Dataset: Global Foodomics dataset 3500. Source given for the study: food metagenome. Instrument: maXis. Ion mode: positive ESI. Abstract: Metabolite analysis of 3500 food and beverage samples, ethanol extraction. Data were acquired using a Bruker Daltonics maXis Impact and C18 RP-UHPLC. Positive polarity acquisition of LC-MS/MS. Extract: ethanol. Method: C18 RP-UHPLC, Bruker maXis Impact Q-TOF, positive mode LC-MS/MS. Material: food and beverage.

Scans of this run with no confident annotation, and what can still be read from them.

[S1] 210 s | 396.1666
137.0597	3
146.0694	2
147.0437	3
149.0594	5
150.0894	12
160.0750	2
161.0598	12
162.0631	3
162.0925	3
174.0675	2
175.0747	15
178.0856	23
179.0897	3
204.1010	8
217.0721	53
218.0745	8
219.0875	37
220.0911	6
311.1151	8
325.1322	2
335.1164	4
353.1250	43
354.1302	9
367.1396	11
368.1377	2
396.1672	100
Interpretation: C20H22N5O4+; most likely C20H21N5O4 as [M+H]+. No structure assigned.
Fragment ions: 137.0597: C8H9O2+ | 147.0437: C9H7O2+ | 149.0594: C9H9O2+ | 150.0894: C7H10N4+• | 160.0750: C10H10NO+ | 161.0598: C10H9O2+ | 175.0747: C11H11O2+ | 178.0856: C10H12NO2+ | 204.1010: C12H14NO2+ | 217.0721: C10H9N4O2+ | 219.0875: C10H11N4O2+ | 353.1250: C18H17N4O4+ (C2H5N lost) | 367.1396: C19H19N4O4+ (CH3N lost) | 396.1672: C20H22N5O4+ precursor

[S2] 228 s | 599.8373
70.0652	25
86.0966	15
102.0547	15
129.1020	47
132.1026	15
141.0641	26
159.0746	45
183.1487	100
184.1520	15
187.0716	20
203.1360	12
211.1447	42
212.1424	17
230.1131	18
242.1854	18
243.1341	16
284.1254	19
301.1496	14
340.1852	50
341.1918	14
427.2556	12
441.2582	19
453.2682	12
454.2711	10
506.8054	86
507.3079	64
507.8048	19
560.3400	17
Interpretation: Low-mass fragments fit 129.1020 C6H13N2O+, 102.0547 C4H8NO2+, 86.0966 C5H12N+, 70.0652 C4H8N+. Commonly read as 86.0966 (leucine or isoleucine immonium), 70.0652 (proline immonium), though other structures fit.

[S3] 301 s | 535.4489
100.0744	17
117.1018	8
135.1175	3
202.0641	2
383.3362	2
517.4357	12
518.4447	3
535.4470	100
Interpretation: C32H59N2O4+; most likely C32H58N2O4 as [M+H]+. No structure assigned. Likely class: Steroids and steroid derivatives.
Fragment ions: 100.0744: C5H10NO+ | 117.1018: C5H13N2O+ | 517.4357: C32H57N2O3+ (H2O lost) | 518.4447: C32H58N2O3+• | 535.4470: C32H59N2O4+ precursor

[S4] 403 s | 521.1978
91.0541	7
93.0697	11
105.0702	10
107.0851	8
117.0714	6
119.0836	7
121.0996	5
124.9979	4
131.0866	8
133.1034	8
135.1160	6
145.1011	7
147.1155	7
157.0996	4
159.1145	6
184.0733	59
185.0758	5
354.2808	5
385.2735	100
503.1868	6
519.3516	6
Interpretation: Low-mass fragments fit 147.1155 C11H15+, 145.1011 C11H13+, 135.1160 C10H15+, 107.0851 C8H11+, 105.0702 C8H9+, 93.0697 C7H9+, 91.0541 C7H7+.

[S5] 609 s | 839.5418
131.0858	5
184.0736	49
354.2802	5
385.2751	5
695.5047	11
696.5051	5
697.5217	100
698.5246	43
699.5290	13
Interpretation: The ion is C49H77NO8P+. The selected precursor is its M+1 isotope peak.

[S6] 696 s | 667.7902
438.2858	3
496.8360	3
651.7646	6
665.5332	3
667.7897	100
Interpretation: Likely inorganic or metal-containing ion.
